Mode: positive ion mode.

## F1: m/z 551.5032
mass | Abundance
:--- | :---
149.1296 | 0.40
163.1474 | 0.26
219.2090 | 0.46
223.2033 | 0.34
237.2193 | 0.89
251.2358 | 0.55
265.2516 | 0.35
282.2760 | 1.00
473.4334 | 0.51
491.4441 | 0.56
The ion is C35H67O4+. Confidence 0.99. Retention time: 8.7 min.
Peaks:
- 149.1296 C11H17+
- 163.1474 C12H19+
- 219.2090 C16H27+
- 223.2033 C15H27O+
- 237.2193 C16H29O+
- 251.2358 C17H31O+
- 265.2516 C18H33O+
- 473.4334 C32H57O2+ (loss of C3H10O2)
- 491.4441 C32H59O3+ (loss of C3H8O)

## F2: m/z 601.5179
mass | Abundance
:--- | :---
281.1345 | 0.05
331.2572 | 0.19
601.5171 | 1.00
Ion C37H70NaO4+, likely [M+Na]+ of C37H70O4; structure open. This ion alone may not settle the call. Confidence 0.79. Retention time: 9.7 min.
Peaks:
- 331.2572 C20H36NaO2+
- 601.5171 C37H70NaO4+ precursor

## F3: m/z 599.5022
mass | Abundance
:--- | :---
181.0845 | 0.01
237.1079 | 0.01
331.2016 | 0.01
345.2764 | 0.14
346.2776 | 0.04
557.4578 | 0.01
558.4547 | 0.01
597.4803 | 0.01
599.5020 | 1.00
[M+Na]+ of C37H68O4; a weak lead is 7-[(13Z,16Z)-tetracosa-13,16-dienoyl]oxytridecanoic acid, CCCCCCCC=CCC=CCCCCCCCCCCCC(=O)OC(CCCCCC)CCCCCC(=O)O or something close to it. This ion alone may not settle the call. Confidence 0.52. Retention time: 8.8 min.
Peaks:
- 181.0845 C10H13O3+
- 599.5020 C37H68NaO4+ precursor

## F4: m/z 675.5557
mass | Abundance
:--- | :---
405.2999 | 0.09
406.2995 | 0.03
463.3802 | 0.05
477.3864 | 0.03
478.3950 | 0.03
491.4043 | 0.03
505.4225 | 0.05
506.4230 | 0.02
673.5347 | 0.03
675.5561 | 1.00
Tentative composition C42H75O6+. Retention time: 9.3 min.
Peaks:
- 405.2999 C25H41O4+
- 477.3864 C30H53O4+ (loss of C12H22O2)
- 491.4043 C31H55O4+ (loss of C11H20O2)
- 505.4225 C32H57O4+ (loss of C10H18O2)
- 675.5561 C42H75O6+ precursor

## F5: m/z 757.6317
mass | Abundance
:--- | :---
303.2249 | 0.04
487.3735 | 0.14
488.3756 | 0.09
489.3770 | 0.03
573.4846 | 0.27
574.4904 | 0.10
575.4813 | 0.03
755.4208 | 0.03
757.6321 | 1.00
Tentative composition C48H85O6+. A better scan would help confirm this. Confidence 0.79. Retention time: 10.8 min.
Peaks:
- 487.3735 C31H51O4+
- 573.4846 C37H65O4+ (loss of C11H20O2)
- 757.6321 C48H85O6+ precursor

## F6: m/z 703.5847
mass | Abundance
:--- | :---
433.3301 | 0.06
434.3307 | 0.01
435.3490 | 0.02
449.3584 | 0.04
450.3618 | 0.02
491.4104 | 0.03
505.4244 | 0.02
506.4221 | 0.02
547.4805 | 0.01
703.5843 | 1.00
Tentative composition C42H80NaO6+. A better scan would help confirm this. Retention time: 10.3 min.

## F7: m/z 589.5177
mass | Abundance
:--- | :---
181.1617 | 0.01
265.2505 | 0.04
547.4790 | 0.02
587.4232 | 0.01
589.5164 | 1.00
Tentative composition C38H69O4+. A better scan would help confirm this. Retention time: 9.9 min.

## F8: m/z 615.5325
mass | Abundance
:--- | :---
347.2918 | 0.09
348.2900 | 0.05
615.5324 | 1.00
Tentative composition C38H72NaO4+. A better scan would help confirm this. Confidence 0.80. Retention time: 9.9 min.

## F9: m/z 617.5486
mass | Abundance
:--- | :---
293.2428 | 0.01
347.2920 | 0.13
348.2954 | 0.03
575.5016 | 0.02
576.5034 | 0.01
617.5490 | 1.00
[M+Na]+ of C38H74O4; a weak lead is CCCCCCCCCCCCCCCCCCCC(OC(=O)CCCCCCCCCCCCCCCC)C(=O)O or something close to it. Confidence 0.66. Retention time: 11.0 min.
Ranked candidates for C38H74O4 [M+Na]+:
- CCCCCCCCCCCCCCCCCCCC(OC(=O)CCCCCCCCCCCCCCCC)C(=O)O: 0.19
- 9-heptadecanoyloxyhenicosanoic acid, CCCCCCCCCCCCCCCCC(=O)OC(CCCCCCCCCCCC)CCCCCCCC(=O)O: 0.19
- none of these: 0.62
Peaks:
- 347.2920 C21H40NaO2+
- 575.5016 C35H68NaO4+ (loss of C3H6)
- 617.5490 C38H74NaO4+ precursor

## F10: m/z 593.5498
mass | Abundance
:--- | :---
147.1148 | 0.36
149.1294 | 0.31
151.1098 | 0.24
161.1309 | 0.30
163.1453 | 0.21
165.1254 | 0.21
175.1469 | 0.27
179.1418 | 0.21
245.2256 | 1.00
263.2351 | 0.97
Tentative composition C38H73O4+. Confidence 0.86. Retention time: 10.1 min.
Peaks:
- 147.1148 C11H15+
- 151.1098 C10H15O+
- 161.1309 C12H17+
- 163.1453 C12H19+
- 165.1254 C11H17O+
- 175.1469 C13H19+
- 179.1418 C12H19O+
- 245.2256 C18H29+
- 263.2351 C18H31O+

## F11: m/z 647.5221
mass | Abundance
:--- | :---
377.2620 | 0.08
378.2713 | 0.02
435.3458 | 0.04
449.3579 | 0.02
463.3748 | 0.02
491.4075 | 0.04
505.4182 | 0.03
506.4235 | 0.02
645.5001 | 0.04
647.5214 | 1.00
Tentative formulas, best first: C38H72NaO6+ (score 0.10, explains 83%). Retention time: 8.6 min.

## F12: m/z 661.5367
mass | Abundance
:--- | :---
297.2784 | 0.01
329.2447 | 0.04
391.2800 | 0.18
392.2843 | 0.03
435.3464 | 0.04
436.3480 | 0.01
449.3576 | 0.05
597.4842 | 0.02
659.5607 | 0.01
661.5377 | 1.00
Tentative formulas, best first: C39H74NaO6+ (score 0.11, explains 82%). Retention time: 9.4 min.

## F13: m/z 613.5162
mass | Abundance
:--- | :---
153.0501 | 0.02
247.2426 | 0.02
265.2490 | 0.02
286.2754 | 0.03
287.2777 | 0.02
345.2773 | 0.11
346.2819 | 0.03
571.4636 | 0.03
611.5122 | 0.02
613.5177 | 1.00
Ion C38H70NaO4+, likely [M+Na]+ of C38H70O4; structure open. A better scan would help confirm this. Confidence 0.91. Retention time: 9.2 min.
Ranked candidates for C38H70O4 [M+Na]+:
- Polyoxyethylene dioleate, CCCCCCCCC=CCCCCCCCC(=O)OCCOC(=O)CCCCCCCC=CCCCCCCCC: 0.45
- Coixenolide, CCCCCCC=CCCCCCCCCCC(=O)OC(C)C(C)OC(=O)CCCCCCCC=CCCCCCC: 0.06
- none of these: 0.49
Peaks:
- 153.0501 C6H10NaO3+
- 345.2773 C23H37O2+
- 571.4636 C35H64NaO4+ (loss of C3H6)

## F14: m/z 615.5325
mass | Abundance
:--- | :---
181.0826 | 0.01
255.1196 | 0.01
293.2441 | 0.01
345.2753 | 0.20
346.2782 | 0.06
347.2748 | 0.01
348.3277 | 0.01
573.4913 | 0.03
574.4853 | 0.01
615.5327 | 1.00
[M+Na]+ of C38H72O4; a weak lead is 19-[(Z)-octadec-9-enoyl]oxyicosanoic acid, CCCCCCCCC=CCCCCCCCC(=O)OC(C)CCCCCCCCCCCCCCCCCC(=O)O or something close to it. Class: Fatty Acyls. This ion alone may not settle the call. Confidence 0.51. Retention time: 10.1 min.
Peaks:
- 345.2753 C21H38NaO2+
- 615.5327 C38H72NaO4+ precursor

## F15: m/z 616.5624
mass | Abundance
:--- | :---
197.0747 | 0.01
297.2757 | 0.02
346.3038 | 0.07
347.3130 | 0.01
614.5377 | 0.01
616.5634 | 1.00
Ion C38H75NNaO3+, likely [M+Na]+ of C38H75NO3; structure open. This ion alone may not settle the call. Confidence 0.82. Retention time: 9.6 min.
Peaks:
- 297.2757 C19H37O2+
- 346.3038 C21H41NNaO+
- 616.5634 C38H75NNaO3+ precursor

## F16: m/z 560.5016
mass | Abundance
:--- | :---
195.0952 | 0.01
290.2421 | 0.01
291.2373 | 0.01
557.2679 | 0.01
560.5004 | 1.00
The ion is C34H67NNaO3+. This ion alone may not settle the call. Retention time: 8.6 min.

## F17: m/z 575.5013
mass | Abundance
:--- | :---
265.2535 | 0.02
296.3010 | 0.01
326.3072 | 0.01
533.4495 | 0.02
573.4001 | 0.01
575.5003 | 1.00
The ion is C35H68NaO4+. This ion alone may not settle the call. Retention time: 9.4 min.

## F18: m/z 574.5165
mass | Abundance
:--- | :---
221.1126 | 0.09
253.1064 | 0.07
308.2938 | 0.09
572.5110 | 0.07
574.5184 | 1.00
Tentative composition C35H69NNaO3+. This ion alone may not settle the call. Confidence 0.72. Retention time: 8.4 min.
Peaks:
- 221.1126 C11H18NaO3+
- 308.2938 C20H38NO+
- 574.5184 C35H69NNaO3+ precursor

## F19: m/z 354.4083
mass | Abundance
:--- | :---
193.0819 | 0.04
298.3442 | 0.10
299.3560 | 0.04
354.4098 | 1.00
Tentative composition C24H52N+. Confidence 0.90. Retention time: 8.6 min.
Peaks:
- 298.3442 C20H44N+ (loss of C4H8)
- 354.4098 C24H52N+ precursor

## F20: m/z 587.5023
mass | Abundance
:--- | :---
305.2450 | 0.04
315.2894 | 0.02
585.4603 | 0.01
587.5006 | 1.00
Tentative composition C36H68NaO4+. A better scan would help confirm this. Confidence 0.70. Retention time: 9.7 min.
Peaks:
- 315.2894 C19H39O3+
- 587.5006 C36H68NaO4+ precursor

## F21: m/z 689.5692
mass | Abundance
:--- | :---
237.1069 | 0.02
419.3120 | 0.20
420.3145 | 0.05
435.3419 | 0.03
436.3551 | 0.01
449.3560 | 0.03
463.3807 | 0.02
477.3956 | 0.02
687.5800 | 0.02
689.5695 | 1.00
Tentative composition C41H78NaO6+. A better scan would help confirm this. Confidence 0.71. Retention time: 10.3 min.
Peaks:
- 237.1069 C11H18NaO4+
- 419.3120 C24H44NaO4+
- 689.5695 C41H78NaO6+ precursor

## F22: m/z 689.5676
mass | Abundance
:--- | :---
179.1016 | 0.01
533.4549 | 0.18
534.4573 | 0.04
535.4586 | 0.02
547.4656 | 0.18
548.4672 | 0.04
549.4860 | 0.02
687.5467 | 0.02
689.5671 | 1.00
Tentative composition C41H78NaO6+. Retention time: 9.1 min.
Peaks:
- 179.1016 C9H16NaO2+
- 533.4549 C34H61O4+ (loss of C7H17NaO2)
- 689.5671 C41H78NaO6+ precursor

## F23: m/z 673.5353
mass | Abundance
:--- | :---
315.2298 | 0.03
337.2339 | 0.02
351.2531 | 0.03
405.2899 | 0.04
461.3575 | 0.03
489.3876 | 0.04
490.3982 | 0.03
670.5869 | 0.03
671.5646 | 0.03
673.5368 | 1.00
Tentative composition C42H73O6+. A better scan would help confirm this. Confidence 0.65. Retention time: 8.6 min.
Peaks:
- 315.2298 C21H31O2+
- 337.2339 C20H33O4+
- 351.2531 C21H35O4+
- 461.3575 C29H49O4+
- 489.3876 C31H53O4+ (loss of C11H20O2)
- 673.5368 C42H73O6+ precursor

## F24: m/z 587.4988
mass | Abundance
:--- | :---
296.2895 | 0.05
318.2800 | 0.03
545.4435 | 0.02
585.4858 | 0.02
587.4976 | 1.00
Tentative composition C36H68NaO4+. A better scan would help confirm this. Retention time: 9.1 min.

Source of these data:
Mass spectrometer: maXis
Run details: material: synthetic acyl ester mixture with fatty acid C17:0; run type: standard; method: LC-MS/MS, maXis Q-ToF, positive mode
Project: Synthetic mixtures of acyl esters
Repository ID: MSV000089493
